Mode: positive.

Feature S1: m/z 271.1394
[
(57.0706 14) C4H9+
(69.0705 11) C5H9+
(70.0654 10) C4H8N+
(81.0703 8) C6H9+
(83.0860 11) C6H11+
(95.0858 10) C7H11+
(114.0662 9) C4H8N3O+
(116.0706 11) C5H10NO2+
(136.0756 9) C8H10NO+
(158.0813 9) C7H12NO3+
(166.0973 73) C8H12N3O+
(229.1291 56) C9H17N4O3+ loss of C2H2O
(253.1294 13) C11H17N4O3+ loss of H2O
(271.1398 100) C11H19N4O4+ (precursor)
]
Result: Ion formula probably C11H19N4O4+. This spectrum alone may not be enough to confirm it. tR 3.7 min.

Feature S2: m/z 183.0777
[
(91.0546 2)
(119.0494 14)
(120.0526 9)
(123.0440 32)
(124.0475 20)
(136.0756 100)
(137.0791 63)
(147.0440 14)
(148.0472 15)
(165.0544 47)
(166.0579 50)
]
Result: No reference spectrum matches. Formula: undetermined. Fragments with one fitting formula: 136.0756 C8H10NO+, 123.0440 C7H7O2+. Often a marker: 136.0756 (tyrosine immonium); isomers are possible. tR 3.7 min.

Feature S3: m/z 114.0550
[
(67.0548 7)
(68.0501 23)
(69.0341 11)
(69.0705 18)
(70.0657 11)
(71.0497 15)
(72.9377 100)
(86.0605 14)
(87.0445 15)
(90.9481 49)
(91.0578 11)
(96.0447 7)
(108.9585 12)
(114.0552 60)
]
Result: Ion C5H8NO2+, likely [M+H]+ of C5H7NO2; structure open. tR 3.8 min.

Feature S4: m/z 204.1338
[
(57.0454 6) C2H5N2+
(60.0451 47) C2H6NO+
(71.0609 8) C3H7N2+
(84.0448 25) C4H6NO+
(126.0549 67) C6H8NO2+ loss of C2H10N2O
(134.0810 22) C5H12NO3+ loss of C3H6N2
(138.0548 25)
(144.0653 18) C6H10NO3+ loss of C2H8N2
(149.0231 18)
(158.1286 23) C7H16N3O+ loss of CH2O2
(162.0758 11)
(181.9508 9)
(186.0757 11)
(204.1342 100) C8H18N3O3+ (precursor)
]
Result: Ion formula probably C8H18N3O3+. tR 3.8 min.

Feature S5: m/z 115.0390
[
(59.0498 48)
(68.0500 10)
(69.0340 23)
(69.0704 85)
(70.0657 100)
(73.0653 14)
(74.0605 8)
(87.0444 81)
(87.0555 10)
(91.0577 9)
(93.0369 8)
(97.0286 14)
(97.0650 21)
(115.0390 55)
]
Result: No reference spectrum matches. Formula: undetermined. Precursor loses H2O to 97.0286, CO to 87.0444, CH2O2 to 69.0340. Fragments with one fitting formula: 97.0286 C5H5O2+, 87.0444 C4H7O2+. tR 3.8 min.

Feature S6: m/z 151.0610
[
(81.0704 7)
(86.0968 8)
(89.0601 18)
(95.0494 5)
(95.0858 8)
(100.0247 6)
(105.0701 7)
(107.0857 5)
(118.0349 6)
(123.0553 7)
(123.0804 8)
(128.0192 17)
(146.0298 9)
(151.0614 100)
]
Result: Ion formula probably C6H7N4O+. This spectrum alone may not be enough to confirm it. tR 3.8 min.

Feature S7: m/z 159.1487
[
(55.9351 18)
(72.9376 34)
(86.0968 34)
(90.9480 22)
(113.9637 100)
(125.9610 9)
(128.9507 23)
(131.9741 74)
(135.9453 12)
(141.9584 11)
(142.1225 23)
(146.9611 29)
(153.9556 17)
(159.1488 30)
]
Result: Composition C8H19N2O+; not identified further. Much of the strong signal is not assigned to this ion. tR 3.8 min.

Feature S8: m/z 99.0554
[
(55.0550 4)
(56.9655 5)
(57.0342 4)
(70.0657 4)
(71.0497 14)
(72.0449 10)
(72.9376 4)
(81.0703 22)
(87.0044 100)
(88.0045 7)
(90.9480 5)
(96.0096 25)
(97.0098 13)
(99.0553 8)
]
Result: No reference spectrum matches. Formula: undetermined. Precursor loses HCN to 72.0449. tR 3.8 min.

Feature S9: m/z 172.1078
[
(69.0704 4) C5H9+
(70.0656 5) C4H8N+
(86.0968 88) C5H12N+ loss of C2H2N2O2
(89.0713 5) C3H9N2O+ loss of C4H5NO
(109.1013 5)
(125.9609 6)
(130.0862 13) C6H12NO2+ loss of CH2N2
(130.9663 5)
(132.1017 31) C6H14NO2+ loss of CN2
(139.0179 5)
(148.9768 32)
(149.9402 12)
(154.0973 4) C7H12N3O+ loss of H2O
(172.1080 100) C7H14N3O2+ (precursor)
]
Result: Ion C7H14N3O2+, likely [M+H]+ of C7H13N3O2; structure open. tR 3.8 min.

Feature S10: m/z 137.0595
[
(51.0164 2)
(90.9487 3)
(91.0546 100) C7H7+ loss of CH2O2
(92.0579 38)
(109.0651 8) C7H9O+ loss of CO
(118.0648 5)
(119.0492 69) C8H7O+ loss of H2O
(120.0525 33)
(137.0609 9) C8H9O2+ (precursor)
]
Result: [M+H]+ of C8H8O2; best candidate, uncertain: Phenylacetic acid, O=C(O)Cc1ccccc1. tR 3.8 min.
Possible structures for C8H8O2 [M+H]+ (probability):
  67% Phenylacetic acid, O=C(O)Cc1ccccc1
  5% 2'-Hydroxyacetophenone, CC(=O)c1ccccc1O
  4% 3,4-Dihydroxystyrene, C=Cc1ccc(O)c(O)c1
  24% something else

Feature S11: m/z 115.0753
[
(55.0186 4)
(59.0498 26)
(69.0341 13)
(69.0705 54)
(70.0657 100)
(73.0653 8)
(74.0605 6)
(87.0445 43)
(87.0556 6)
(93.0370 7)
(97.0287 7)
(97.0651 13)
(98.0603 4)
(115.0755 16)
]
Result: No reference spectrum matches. Formula: undetermined. Precursor loses H2O to 97.0651, C2H4 to 87.0445, CH2O2 to 69.0705, C2H6O to 69.0341. Fragments with one fitting formula: 97.0651 C6H9O+, 87.0556 C3H7N2O+, 87.0445 C4H7O2+, 74.0605 C3H8NO+, 73.0653 C4H9O+. tR 3.8 min.

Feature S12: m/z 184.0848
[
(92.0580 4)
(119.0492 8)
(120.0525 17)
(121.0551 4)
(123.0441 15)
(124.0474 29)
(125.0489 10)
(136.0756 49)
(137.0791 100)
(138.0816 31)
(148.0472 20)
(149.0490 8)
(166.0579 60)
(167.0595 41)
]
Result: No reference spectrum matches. Formula: undetermined. Precursor loses NH3 to 167.0595. Fragments with one fitting formula: 136.0756 C8H10NO+, 123.0441 C7H7O2+. Often a marker: 136.0756 (tyrosine immonium); isomers are possible. tR 3.8 min.

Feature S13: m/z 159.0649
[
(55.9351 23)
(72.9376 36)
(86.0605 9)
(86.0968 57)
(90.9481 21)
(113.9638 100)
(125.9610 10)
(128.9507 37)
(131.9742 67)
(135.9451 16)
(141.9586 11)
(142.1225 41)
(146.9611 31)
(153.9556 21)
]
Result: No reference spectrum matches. Formula: undetermined. Fragments with one fitting formula: 86.0605 C4H8NO+. tR 3.8 min.

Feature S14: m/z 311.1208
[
(57.0706 1)
(69.0700 1)
(81.0701 1)
(86.0967 3) C5H12N+
(92.0290 1)
(110.0398 1)
(113.0210 35) C3H6NaO3+
(113.9078 1)
(130.0855 1)
(132.1022 3) C6H14NO2+
(142.9419 1)
(221.0675 1)
(221.0892 32) C9H14N2NaO3+ loss of C3H6O3
(311.1210 100) C12H20N2NaO6+ (precursor)
]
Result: Ion formula probably C12H20N2NaO6+. tR 3.8 min.

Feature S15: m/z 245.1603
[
(70.0657 12) C4H8N+
(84.0449 6) C4H6NO+
(115.0868 6) C5H11N2O+
(116.0707 21) C5H10NO2+
(126.0549 13) C6H8NO2+
(138.0552 7) C7H8NO2+
(158.0810 18) C7H12NO3+ loss of C3H9N3
(168.0654 5)
(182.0809 5)
(185.0921 5) C8H13N2O3+ loss of C2H8N2
(203.1500 10) C8H19N4O2+ loss of C2H2O
(228.0862 5)
(228.1353 7)
(245.1609 100) C10H21N4O3+ (precursor)
]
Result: Ion C10H21N4O3+, likely [M+H]+ of C10H20N4O3; structure open. tR 3.8 min.
Possible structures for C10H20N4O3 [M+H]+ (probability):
  14% CC(=O)NC(CCCNC(=N)N(C)C)C(=O)O (in silico)
  6% CCNC(N)=NCCCC(NC(C)=O)C(=O)O
  80% something else

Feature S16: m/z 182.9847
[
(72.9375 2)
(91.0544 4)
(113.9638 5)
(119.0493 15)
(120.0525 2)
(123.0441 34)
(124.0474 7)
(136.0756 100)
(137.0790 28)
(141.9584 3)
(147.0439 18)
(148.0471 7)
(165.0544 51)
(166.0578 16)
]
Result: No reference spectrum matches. Formula: undetermined. tR 3.8 min.

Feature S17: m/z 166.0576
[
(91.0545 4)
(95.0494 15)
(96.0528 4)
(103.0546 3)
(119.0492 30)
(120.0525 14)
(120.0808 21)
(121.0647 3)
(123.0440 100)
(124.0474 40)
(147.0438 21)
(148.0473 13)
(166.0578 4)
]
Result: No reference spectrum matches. Formula: undetermined. Precursor loses H2O to 148.0473. Fragments with one fitting formula: 120.0808 C8H10N+. Often a marker: 120.0808 (phenylalanine immonium); isomers are possible. tR 3.8 min.

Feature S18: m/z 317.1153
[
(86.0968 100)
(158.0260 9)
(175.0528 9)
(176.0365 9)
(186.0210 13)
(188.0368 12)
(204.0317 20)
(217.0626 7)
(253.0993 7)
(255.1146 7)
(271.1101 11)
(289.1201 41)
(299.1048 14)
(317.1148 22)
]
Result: Likely iron adduct ion: FeC12H25N2O4+. tR 3.8 min.

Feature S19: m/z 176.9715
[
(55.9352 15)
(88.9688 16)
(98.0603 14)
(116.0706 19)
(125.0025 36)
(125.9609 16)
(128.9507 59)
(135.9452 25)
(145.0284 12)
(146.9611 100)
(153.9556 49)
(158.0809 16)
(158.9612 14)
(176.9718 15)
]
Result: Likely inorganic or metal-containing ion. tR 3.8 min.

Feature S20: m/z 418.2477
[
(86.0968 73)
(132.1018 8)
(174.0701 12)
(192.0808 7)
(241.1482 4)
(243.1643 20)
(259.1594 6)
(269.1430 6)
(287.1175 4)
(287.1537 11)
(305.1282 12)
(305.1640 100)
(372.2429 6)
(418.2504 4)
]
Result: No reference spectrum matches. Ranked ion formulas (unconfirmed): C26H32N3O2+ 0.83. Top candidate: [M+H]+ of C26H31N3O2. If C26H32N3O2+: peaks explained: 372.2429 C25H30N3+, 305.1640 C20H21N2O+, 305.1282 C19H17N2O2+, 287.1537 C20H19N2+, 192.0808 C14H10N+, 132.1018 C6H14NO2+, 86.0968 C5H12N+. tR 3.8 min.

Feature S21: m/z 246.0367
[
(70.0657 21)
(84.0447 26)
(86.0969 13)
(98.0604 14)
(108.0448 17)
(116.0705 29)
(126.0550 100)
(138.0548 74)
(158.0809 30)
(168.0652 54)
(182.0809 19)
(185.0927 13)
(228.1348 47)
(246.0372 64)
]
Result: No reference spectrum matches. Formula: undetermined. Fragments with one fitting formula: 138.0548 C7H8NO2+, 126.0550 C6H8NO2+, 108.0448 C6H6NO+, 84.0447 C4H6NO+. Often a marker: 84.0447 (glutamate or glutamine fragment); isomers are possible. tR 3.8 min.

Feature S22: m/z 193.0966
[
(59.0498 4)
(133.1010 4)
(141.9703 2)
(146.0598 100) C9H8NO+ loss of CH5NO
(151.0180 5)
(170.9730 3)
(175.0867 3)
(193.0973 14) C10H13N2O2+ (precursor)
]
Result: [M+H]+ of C10H12N2O2; best candidate, uncertain: 3-[2-(hydroxyamino)ethyl]-1H-indol-5-ol, ONCCc1c[nH]c2ccc(O)cc12. tR 3.8 min.
Possible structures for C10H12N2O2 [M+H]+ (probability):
  60% 3-[2-(hydroxyamino)ethyl]-1H-indol-5-ol, ONCCc1c[nH]c2ccc(O)cc12
  3% O=c1cccc2n1CC1CC2CNO1 (in silico)
  37% something else

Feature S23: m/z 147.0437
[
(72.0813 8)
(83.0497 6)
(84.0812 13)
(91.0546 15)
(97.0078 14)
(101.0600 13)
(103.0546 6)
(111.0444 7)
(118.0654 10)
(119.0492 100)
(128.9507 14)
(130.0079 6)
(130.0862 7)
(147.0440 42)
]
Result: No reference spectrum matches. Formula: undetermined. Precursor loses CO to 119.0492. Fragments with one fitting formula: 111.0444 C6H7O2+, 103.0546 C8H7+, 91.0546 C7H7+, 84.0812 C5H10N+. Often a marker: 91.0546 (benzyl or tropylium); isomers are possible. tR 3.8 min.

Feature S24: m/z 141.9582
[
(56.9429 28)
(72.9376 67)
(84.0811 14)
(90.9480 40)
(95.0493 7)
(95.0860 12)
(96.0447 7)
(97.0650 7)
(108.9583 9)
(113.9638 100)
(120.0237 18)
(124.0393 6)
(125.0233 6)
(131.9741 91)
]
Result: Likely inorganic or metal-containing ion. tR 3.8 min.

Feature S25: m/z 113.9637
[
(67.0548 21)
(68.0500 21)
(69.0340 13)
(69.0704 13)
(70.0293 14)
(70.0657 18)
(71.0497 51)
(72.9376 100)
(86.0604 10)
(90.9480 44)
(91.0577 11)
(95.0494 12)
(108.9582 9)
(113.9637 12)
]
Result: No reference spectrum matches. Formula: undetermined. tR 3.8 min.

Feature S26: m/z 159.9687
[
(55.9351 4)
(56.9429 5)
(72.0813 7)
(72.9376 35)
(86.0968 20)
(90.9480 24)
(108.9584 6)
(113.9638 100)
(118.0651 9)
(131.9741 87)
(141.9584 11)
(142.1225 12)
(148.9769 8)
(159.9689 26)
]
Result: Likely inorganic or metal-containing ion. tR 3.8 min.

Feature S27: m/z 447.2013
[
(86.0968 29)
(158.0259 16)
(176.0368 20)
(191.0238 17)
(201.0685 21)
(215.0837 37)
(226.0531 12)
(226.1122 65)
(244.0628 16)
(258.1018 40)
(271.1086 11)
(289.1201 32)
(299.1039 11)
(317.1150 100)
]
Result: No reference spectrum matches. Formula: undetermined. Fragments with one fitting formula: 86.0968 C5H12N+. Often a marker: 86.0968 (leucine or isoleucine immonium); isomers are possible. tR 3.8 min.

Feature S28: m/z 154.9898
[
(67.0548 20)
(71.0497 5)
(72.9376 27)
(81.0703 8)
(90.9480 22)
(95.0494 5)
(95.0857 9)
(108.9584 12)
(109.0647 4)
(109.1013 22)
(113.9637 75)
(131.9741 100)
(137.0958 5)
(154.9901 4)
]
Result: Likely inorganic or metal-containing ion. tR 3.9 min.

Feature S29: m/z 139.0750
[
(69.0705 23) C5H9+ loss of C3H2O2
(79.0547 19) C6H7+ loss of C2H4O2
(83.0497 27) C5H7O+ loss of C3H4O
(93.0702 40) C7H9+ loss of CH2O2
(95.0494 35) C6H7O+ loss of C2H4O
(95.0858 23) C7H11+ loss of CO2
(97.0650 43) C6H9O+ loss of C2H2O
(111.0441 21) C6H7O2+ loss of C2H4
(115.9703 17)
(116.9657 100)
(121.0283 47)
(121.0394 20)
(121.0649 31) C8H9O+ loss of H2O
(139.0750 47) C8H11O2+ (precursor)
]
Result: Composition C8H11O2+; not identified further. tR 3.9 min.
Possible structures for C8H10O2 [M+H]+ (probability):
  36% 4-Hydroxyphenylethanol, OCCc1ccc(O)cc1
  64% something else

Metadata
Organism: Mus musculus
Treatment: high-fat diet
Project: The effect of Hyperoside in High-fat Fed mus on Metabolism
